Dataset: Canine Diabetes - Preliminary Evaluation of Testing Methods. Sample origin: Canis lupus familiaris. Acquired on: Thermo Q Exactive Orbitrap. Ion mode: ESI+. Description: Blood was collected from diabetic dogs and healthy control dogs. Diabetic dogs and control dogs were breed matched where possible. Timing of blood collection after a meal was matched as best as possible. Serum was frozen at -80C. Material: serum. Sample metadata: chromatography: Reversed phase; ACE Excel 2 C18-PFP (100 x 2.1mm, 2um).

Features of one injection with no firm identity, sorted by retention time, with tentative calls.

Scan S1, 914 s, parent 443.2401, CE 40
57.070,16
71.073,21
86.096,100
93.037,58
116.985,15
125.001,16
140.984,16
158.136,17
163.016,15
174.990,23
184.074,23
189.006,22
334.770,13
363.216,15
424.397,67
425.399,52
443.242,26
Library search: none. No confident formula. The spectrum may be mixed.

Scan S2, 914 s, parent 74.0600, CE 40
56.050,39 C3H6N+ loss of H2O
57.034,8 C3H5O+ loss of NH3
74.060,100 precursor
Tentatively Aminoacetone, CC(=O)CN (C3H7NO, [M+H]+). Confidence 0.52.
Possible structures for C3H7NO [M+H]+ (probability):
Aminoacetone, CC(=O)CN, p=0.52
other, p=0.48

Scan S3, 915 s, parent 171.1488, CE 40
55.055,34 C4H7+
68.952,9
69.070,22 C5H9+
71.929,9
72.044,100 C3H6NO+ loss of C6H13N
83.086,19 C6H11+ loss of C3H8N2O
89.071,61 C3H9N2O+ loss of C6H10
119.083,8
125.132,9
148.978,11
171.149,75 precursor
Likely formula C9H18N2O ([M+H]+, ion C9H19N2O+). Confidence 0.87.
Possible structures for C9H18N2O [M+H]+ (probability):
3-Cyclohexyl-1,1-dimethylurea, CN(C)C(=O)NC1CCCCC1, p=0.27
other, p=0.73

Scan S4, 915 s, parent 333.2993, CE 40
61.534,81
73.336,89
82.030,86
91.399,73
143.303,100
Ion formula C19H41O4+; adduct and structure open. A better scan would help confirm this. Some main peaks are unassigned, so the spectrum may be mixed.

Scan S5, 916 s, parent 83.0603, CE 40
51.596,10
54.434,8
56.050,88 C3H6N+ loss of HCN
78.480,9
83.060,100 precursor
Likely formula C4H6N2 ([M+H]+, ion C4H7N2+). A better scan would help confirm this. Confidence 0.83.
Possible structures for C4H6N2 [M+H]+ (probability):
Fomepizole, Cc1cn[nH]c1, p=0.14
2-(aziridin-1-yl)acetonitrile, N#CCN1CC1, p=0.06
2-aminobut-3-enenitrile, C=CC(N)C#N, p=0.06
4-methylimidazole, Cc1cnc[nH]1, p=0.03
other, p=0.71

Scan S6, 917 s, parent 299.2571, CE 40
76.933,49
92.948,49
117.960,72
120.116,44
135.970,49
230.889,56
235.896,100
Best ion formula, uncertain: C18H35O3+. A better scan would help confirm this. Some main peaks are unassigned, so the spectrum may be mixed.

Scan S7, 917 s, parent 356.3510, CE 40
55.055,48 C4H7+
57.070,64 C4H9+
67.054,15 C5H7+
69.070,82 C5H9+
71.085,14 C5H11+
81.070,41 C6H9+
83.086,49 C6H11+
86.060,11 C4H8NO+
86.097,11 C5H12N+
93.070,12 C7H9+
95.086,18 C7H11+
97.065,14 C6H9O+
97.101,14 C7H13+
107.085,12 C8H11+
184.073,22
303.305,17 C22H39+ loss of 2 H2O + NH3
321.313,17
338.340,100
Likely formula C22H45NO2 ([M+H]+, ion C22H46NO2+). Class: Fatty Acyls. Confidence 0.90.

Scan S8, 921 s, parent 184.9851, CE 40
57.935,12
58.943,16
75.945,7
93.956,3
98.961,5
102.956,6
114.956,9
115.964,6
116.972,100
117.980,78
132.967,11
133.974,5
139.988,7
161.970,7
Reads as inorganic or metal-containing ion. Confidence 0.80.

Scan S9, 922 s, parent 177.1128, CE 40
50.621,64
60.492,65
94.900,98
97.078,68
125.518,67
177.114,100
Best ion formula, uncertain: C9H13N4+. Another ion of the same compound would help confirm this. Some main peaks are unassigned, so the spectrum may be mixed.

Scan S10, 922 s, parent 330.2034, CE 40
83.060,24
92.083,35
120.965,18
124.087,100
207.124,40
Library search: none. No confident formula.

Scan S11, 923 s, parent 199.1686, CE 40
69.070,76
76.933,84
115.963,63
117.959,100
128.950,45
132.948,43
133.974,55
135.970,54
Likely formula C12H22O2 ([M+H]+, ion C12H23O2+). Some main peaks are unassigned, so the spectrum may be mixed.

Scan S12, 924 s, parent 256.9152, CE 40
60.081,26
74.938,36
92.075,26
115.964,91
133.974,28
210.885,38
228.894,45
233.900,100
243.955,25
Reads as inorganic or metal-containing ion. Confidence 0.80.

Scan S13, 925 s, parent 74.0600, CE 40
56.050,37 C3H6N+ loss of H2O
57.034,8 C3H5O+ loss of NH3
58.029,1
74.060,100 precursor
Likely formula C3H7NO ([M+H]+, ion C3H8NO+). Confidence 0.95.
Possible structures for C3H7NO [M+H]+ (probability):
Aminoacetone, CC(=O)CN, p=0.27
Acetone oxime, CC(C)=NO, p=0.06
N-Methylacetamide, CNC(C)=O, p=0.03
3-Aminopropanal, NCCC=O, p=0.03
other, p=0.61

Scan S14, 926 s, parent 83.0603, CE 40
56.050,70 C3H6N+ loss of HCN
62.262,8
69.656,9
72.562,7
83.060,100 precursor
Ion formula C4H7N2+; adduct and structure open. A better scan would help confirm this. Confidence 0.98.
Possible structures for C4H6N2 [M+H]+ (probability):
Fomepizole, Cc1cn[nH]c1, p=0.19
1-Methylimidazole, Cn1ccnc1, p=0.05
other, p=0.76

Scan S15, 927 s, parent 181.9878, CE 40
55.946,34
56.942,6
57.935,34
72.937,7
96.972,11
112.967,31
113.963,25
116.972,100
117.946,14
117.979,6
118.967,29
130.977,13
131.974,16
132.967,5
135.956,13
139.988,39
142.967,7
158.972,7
Reads as inorganic or metal-containing ion. Confidence 0.80.

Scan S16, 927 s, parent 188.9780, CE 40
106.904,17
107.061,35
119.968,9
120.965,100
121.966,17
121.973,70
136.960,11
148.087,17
Reads as inorganic or metal-containing ion. Confidence 0.80.

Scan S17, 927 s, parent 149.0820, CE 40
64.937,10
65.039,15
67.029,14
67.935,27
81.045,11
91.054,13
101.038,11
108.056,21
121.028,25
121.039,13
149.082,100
Best ion formula, uncertain: C7H9N4+.

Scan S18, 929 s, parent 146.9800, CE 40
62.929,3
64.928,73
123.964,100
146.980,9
Reads as inorganic or metal-containing ion. Confidence 0.80.

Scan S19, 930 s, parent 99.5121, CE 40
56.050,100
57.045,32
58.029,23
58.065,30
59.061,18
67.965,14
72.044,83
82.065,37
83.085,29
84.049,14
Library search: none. No confident formula.

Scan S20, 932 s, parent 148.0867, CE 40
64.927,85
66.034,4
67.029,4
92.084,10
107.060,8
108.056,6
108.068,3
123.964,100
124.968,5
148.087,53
Best ion formula, uncertain: C8H10N3+. Some main peaks are unassigned, so the spectrum may be mixed.

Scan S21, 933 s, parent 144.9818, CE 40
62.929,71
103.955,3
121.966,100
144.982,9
Reads as inorganic or metal-containing ion. Confidence 0.80.

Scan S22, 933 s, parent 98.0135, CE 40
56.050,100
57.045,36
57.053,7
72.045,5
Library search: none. No confident formula. The spectrum may be mixed.

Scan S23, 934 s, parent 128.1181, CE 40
58.065,42 C3H8N+ loss of C3H6N2
59.061,7 C2H7N2+ loss of C4H7N
65.063,6
70.065,75 C4H8N+ loss of C2H6N2
84.056,8 C3H6N3+ loss of C3H8
85.007,13
85.040,10
85.076,32 C4H9N2+ loss of C2H5N
86.060,44
92.076,9
111.092,100 C6H11N2+ loss of NH3
Likely formula C6H13N3 ([M+H]+, ion C6H14N3+). Confidence 0.88.
Possible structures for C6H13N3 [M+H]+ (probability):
2-(2-methyl-4,5-dihydroimidazol-1-yl)ethanamine, CC1=NCCN1CCN, p=0.23
(2-methyl-1,4,5,6-tetrahydropyrimidin-6-yl)methanamine, CC1=NCCC(CN)N1, p=0.06
2,6-dimethyl-1,4,5,6-tetrahydropyrimidin-4-amine, CC1=NC(N)CC(C)N1, p=0.04
other, p=0.67

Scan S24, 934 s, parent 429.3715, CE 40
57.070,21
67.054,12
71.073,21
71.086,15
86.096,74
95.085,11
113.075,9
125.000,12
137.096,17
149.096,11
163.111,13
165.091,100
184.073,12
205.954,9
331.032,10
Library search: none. No confident formula.

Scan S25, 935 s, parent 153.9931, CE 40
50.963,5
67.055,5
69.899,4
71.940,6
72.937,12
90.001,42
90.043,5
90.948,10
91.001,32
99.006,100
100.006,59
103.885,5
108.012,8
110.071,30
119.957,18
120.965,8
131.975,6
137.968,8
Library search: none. No confident formula. The spectrum may be mixed.
